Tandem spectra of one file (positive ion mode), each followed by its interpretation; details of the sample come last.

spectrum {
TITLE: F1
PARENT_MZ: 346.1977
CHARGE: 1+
247.129 18 (C10H19N2O5+ (loss of C5H9NO))
215.103 27 (C9H15N2O4+ (loss of C6H13NO2))
201.123 28 (C9H17N2O3+ (loss of C6H11NO3))
187.108 24 (C8H15N2O3+ (loss of C7H13NO3))
169.097 21 (C8H13N2O2+ (loss of C7H15NO4))
132.102 14 (C6H14NO2+)
129.102 15 (C6H13N2O+)
120.081 14 (C8H10N+)
110.072 8 (C5H8N3+)
89.060 12 (C4H9O2+)
86.097 56 (C5H12N+)
84.081 17 (C5H10N+)
72.081 100 (C4H10N+)
70.066 42 (C4H8N+)
}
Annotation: Tentatively Leu-Asp-Val, CC(C)CC(N)C(=O)NC(CC(=O)O)C(=O)NC(C(=O)O)C(C)C or a related isomer (C15H27N3O6, [M+H]+). Confidence 0.50. RT = 138 s

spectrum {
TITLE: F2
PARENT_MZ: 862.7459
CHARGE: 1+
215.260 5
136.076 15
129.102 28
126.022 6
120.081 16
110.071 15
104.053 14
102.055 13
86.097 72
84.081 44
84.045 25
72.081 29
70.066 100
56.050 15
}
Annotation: Fragments with one fitting formula: 136.076 C8H10NO+, 129.102 C6H13N2O+, 120.081 C8H10N+, 110.071 C5H8N3+, 102.055 C4H8NO2+, 86.097 C5H12N+, 84.081 C5H10N+, 84.045 C4H6NO+, 72.081 C4H10N+, 70.066 C4H8N+, 56.050 C3H6N+. Often a marker: 136.076 (tyrosine immonium), 120.081 (phenylalanine immonium), 110.071 (histidine immonium); isomers are possible. RT = 228 s

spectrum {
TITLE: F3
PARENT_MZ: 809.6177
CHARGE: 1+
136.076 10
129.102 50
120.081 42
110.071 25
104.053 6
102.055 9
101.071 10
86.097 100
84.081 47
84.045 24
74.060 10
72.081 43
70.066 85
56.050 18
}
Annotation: Fragments with one fitting formula: 136.076 C8H10NO+, 129.102 C6H13N2O+, 120.081 C8H10N+, 110.071 C5H8N3+, 102.055 C4H8NO2+, 101.071 C4H9N2O+, 86.097 C5H12N+, 84.081 C5H10N+, 84.045 C4H6NO+, 74.060 C3H8NO+, 72.081 C4H10N+, 70.066 C4H8N+, 56.050 C3H6N+. Often a marker: 120.081 (phenylalanine immonium), 110.071 (histidine immonium), 86.097 (leucine or isoleucine immonium); isomers are possible. RT = 243 s

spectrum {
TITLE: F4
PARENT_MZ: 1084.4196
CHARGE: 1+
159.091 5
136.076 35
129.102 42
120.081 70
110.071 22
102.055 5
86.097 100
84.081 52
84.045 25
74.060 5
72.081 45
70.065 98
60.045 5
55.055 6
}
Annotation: Fragments with one fitting formula: 136.076 C8H10NO+, 129.102 C6H13N2O+, 120.081 C8H10N+, 110.071 C5H8N3+, 102.055 C4H8NO2+, 86.097 C5H12N+, 84.081 C5H10N+, 84.045 C4H6NO+, 72.081 C4H10N+, 70.065 C4H8N+, 55.055 C4H7+. Often a marker: 136.076 (tyrosine immonium), 120.081 (phenylalanine immonium), 110.071 (histidine immonium); isomers are possible. RT = 258 s

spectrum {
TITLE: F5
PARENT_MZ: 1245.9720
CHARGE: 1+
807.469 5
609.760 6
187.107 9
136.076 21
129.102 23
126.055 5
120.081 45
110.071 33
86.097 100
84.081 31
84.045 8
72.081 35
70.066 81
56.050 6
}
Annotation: Fragments with one fitting formula: 129.102 C6H13N2O+, 126.055 C6H8NO2+, 120.081 C8H10N+, 110.071 C5H8N3+, 86.097 C5H12N+, 84.081 C5H10N+, 84.045 C4H6NO+, 72.081 C4H10N+, 70.066 C4H8N+, 56.050 C3H6N+. Often a marker: 120.081 (phenylalanine immonium), 110.071 (histidine immonium), 86.097 (leucine or isoleucine immonium); isomers are possible. RT = 259 s

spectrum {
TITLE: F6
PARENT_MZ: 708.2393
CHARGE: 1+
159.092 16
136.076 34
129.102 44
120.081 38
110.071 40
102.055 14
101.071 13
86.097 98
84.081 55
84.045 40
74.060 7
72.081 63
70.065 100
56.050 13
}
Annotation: Formula candidates: C35H38N3O13+ 0.10. Fragments with one fitting formula: 159.092 C10H11N2+, 136.076 C8H10NO+, 129.102 C6H13N2O+, 120.081 C8H10N+, 110.071 C5H8N3+, 102.055 C4H8NO2+, 101.071 C4H9N2O+, 86.097 C5H12N+, 84.081 C5H10N+, 84.045 C4H6NO+, 74.060 C3H8NO+, 72.081 C4H10N+, 70.065 C4H8N+, 56.050 C3H6N+. Often a marker: 159.092 (tryptophan immonium), 136.076 (tyrosine immonium), 120.081 (phenylalanine immonium); isomers are possible. RT = 266 s

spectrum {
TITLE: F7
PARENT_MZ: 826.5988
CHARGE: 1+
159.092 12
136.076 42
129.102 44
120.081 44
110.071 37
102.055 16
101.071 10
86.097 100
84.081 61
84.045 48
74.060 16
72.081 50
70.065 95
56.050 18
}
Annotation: Fragments with one fitting formula: 159.092 C10H11N2+, 136.076 C8H10NO+, 129.102 C6H13N2O+, 120.081 C8H10N+, 110.071 C5H8N3+, 102.055 C4H8NO2+, 101.071 C4H9N2O+, 86.097 C5H12N+, 84.081 C5H10N+, 84.045 C4H6NO+, 74.060 C3H8NO+, 72.081 C4H10N+, 70.065 C4H8N+, 56.050 C3H6N+. Often a marker: 136.076 (tyrosine immonium), 120.081 (phenylalanine immonium), 110.071 (histidine immonium); isomers are possible. RT = 268 s

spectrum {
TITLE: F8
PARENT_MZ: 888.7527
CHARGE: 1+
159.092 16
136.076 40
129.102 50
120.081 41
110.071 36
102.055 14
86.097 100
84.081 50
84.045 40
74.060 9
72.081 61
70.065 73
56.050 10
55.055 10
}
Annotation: Fragments with one fitting formula: 159.092 C10H11N2+, 136.076 C8H10NO+, 129.102 C6H13N2O+, 120.081 C8H10N+, 110.071 C5H8N3+, 102.055 C4H8NO2+, 86.097 C5H12N+, 84.081 C5H10N+, 84.045 C4H6NO+, 74.060 C3H8NO+, 72.081 C4H10N+, 70.065 C4H8N+, 56.050 C3H6N+, 55.055 C4H7+. Often a marker: 159.092 (tryptophan immonium), 136.076 (tyrosine immonium), 120.081 (phenylalanine immonium); isomers are possible. RT = 269 s

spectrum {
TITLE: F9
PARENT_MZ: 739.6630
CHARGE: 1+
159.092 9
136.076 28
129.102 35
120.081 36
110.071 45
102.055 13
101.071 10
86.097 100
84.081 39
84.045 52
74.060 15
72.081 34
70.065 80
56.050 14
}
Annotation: Fragments with one fitting formula: 159.092 C10H11N2+, 136.076 C8H10NO+, 129.102 C6H13N2O+, 120.081 C8H10N+, 110.071 C5H8N3+, 102.055 C4H8NO2+, 101.071 C4H9N2O+, 86.097 C5H12N+, 84.081 C5H10N+, 84.045 C4H6NO+, 74.060 C3H8NO+, 72.081 C4H10N+, 70.065 C4H8N+, 56.050 C3H6N+. Often a marker: 136.076 (tyrosine immonium), 120.081 (phenylalanine immonium), 110.071 (histidine immonium); isomers are possible. RT = 271 s

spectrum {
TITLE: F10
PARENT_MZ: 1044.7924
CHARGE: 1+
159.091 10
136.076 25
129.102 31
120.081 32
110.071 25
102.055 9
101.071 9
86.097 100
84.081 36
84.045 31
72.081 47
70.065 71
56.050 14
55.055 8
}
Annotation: Fragments with one fitting formula: 136.076 C8H10NO+, 129.102 C6H13N2O+, 120.081 C8H10N+, 110.071 C5H8N3+, 102.055 C4H8NO2+, 101.071 C4H9N2O+, 86.097 C5H12N+, 84.081 C5H10N+, 84.045 C4H6NO+, 72.081 C4H10N+, 70.065 C4H8N+, 56.050 C3H6N+, 55.055 C4H7+. Often a marker: 136.076 (tyrosine immonium), 120.081 (phenylalanine immonium), 110.071 (histidine immonium); isomers are possible. RT = 293 s

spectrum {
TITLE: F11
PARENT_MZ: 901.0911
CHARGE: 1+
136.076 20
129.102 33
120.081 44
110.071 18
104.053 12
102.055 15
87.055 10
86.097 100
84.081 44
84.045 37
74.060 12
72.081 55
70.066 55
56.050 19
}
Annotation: Fragments with one fitting formula: 136.076 C8H10NO+, 129.102 C6H13N2O+, 120.081 C8H10N+, 110.071 C5H8N3+, 102.055 C4H8NO2+, 87.055 C3H7N2O+, 86.097 C5H12N+, 84.081 C5H10N+, 84.045 C4H6NO+, 74.060 C3H8NO+, 72.081 C4H10N+, 70.066 C4H8N+, 56.050 C3H6N+. Often a marker: 136.076 (tyrosine immonium), 120.081 (phenylalanine immonium), 110.071 (histidine immonium); isomers are possible. RT = 304 s

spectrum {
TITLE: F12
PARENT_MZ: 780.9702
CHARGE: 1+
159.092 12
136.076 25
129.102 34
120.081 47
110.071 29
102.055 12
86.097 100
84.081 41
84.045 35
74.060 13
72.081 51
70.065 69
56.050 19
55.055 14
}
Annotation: Fragments with one fitting formula: 159.092 C10H11N2+, 136.076 C8H10NO+, 129.102 C6H13N2O+, 120.081 C8H10N+, 110.071 C5H8N3+, 102.055 C4H8NO2+, 86.097 C5H12N+, 84.081 C5H10N+, 84.045 C4H6NO+, 74.060 C3H8NO+, 72.081 C4H10N+, 70.065 C4H8N+, 56.050 C3H6N+, 55.055 C4H7+. Often a marker: 136.076 (tyrosine immonium), 120.081 (phenylalanine immonium), 110.071 (histidine immonium); isomers are possible. RT = 307 s

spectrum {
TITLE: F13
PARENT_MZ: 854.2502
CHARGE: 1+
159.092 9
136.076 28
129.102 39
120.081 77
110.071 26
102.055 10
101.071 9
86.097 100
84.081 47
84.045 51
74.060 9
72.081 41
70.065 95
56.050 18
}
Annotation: Fragments with one fitting formula: 159.092 C10H11N2+, 136.076 C8H10NO+, 129.102 C6H13N2O+, 120.081 C8H10N+, 110.071 C5H8N3+, 102.055 C4H8NO2+, 101.071 C4H9N2O+, 86.097 C5H12N+, 84.081 C5H10N+, 84.045 C4H6NO+, 74.060 C3H8NO+, 72.081 C4H10N+, 70.065 C4H8N+, 56.050 C3H6N+. Often a marker: 136.076 (tyrosine immonium), 120.081 (phenylalanine immonium), 110.071 (histidine immonium); isomers are possible. RT = 309 s

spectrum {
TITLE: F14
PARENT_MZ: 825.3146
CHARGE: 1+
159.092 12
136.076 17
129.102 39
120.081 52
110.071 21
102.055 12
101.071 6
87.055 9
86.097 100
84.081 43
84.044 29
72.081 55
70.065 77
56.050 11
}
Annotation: Fragments with one fitting formula: 159.092 C10H11N2+, 136.076 C8H10NO+, 129.102 C6H13N2O+, 120.081 C8H10N+, 110.071 C5H8N3+, 102.055 C4H8NO2+, 101.071 C4H9N2O+, 87.055 C3H7N2O+, 86.097 C5H12N+, 84.081 C5H10N+, 84.044 C4H6NO+, 72.081 C4H10N+, 70.065 C4H8N+, 56.050 C3H6N+. Often a marker: 136.076 (tyrosine immonium), 120.081 (phenylalanine immonium), 110.071 (histidine immonium); isomers are possible. RT = 313 s

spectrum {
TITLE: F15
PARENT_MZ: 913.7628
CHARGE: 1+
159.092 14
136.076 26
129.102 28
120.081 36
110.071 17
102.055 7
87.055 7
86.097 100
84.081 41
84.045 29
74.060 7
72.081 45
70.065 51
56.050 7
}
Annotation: Fragments with one fitting formula: 159.092 C10H11N2+, 136.076 C8H10NO+, 129.102 C6H13N2O+, 120.081 C8H10N+, 110.071 C5H8N3+, 102.055 C4H8NO2+, 87.055 C3H7N2O+, 86.097 C5H12N+, 84.081 C5H10N+, 84.045 C4H6NO+, 74.060 C3H8NO+, 72.081 C4H10N+, 70.065 C4H8N+, 56.050 C3H6N+. Often a marker: 136.076 (tyrosine immonium), 120.081 (phenylalanine immonium), 110.071 (histidine immonium); isomers are possible. RT = 323 s

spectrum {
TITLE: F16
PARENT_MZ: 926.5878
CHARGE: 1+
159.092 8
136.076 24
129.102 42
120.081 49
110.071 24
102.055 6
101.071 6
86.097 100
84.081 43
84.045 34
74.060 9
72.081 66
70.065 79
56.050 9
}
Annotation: Fragments with one fitting formula: 159.092 C10H11N2+, 136.076 C8H10NO+, 129.102 C6H13N2O+, 120.081 C8H10N+, 110.071 C5H8N3+, 102.055 C4H8NO2+, 101.071 C4H9N2O+, 86.097 C5H12N+, 84.081 C5H10N+, 84.045 C4H6NO+, 74.060 C3H8NO+, 72.081 C4H10N+, 70.065 C4H8N+, 56.050 C3H6N+. Often a marker: 136.076 (tyrosine immonium), 120.081 (phenylalanine immonium), 110.071 (histidine immonium); isomers are possible. RT = 333 s

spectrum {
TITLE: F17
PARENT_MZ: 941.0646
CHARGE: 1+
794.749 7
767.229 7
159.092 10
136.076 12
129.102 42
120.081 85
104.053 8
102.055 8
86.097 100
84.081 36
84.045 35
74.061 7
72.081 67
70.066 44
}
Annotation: Fragments with one fitting formula: 159.092 C10H11N2+, 136.076 C8H10NO+, 120.081 C8H10N+, 102.055 C4H8NO2+, 86.097 C5H12N+, 84.081 C5H10N+, 84.045 C4H6NO+, 74.061 C3H8NO+, 72.081 C4H10N+, 70.066 C4H8N+. Often a marker: 120.081 (phenylalanine immonium), 86.097 (leucine or isoleucine immonium), 84.081 (lysine or pipecolate immonium); isomers are possible. RT = 371 s
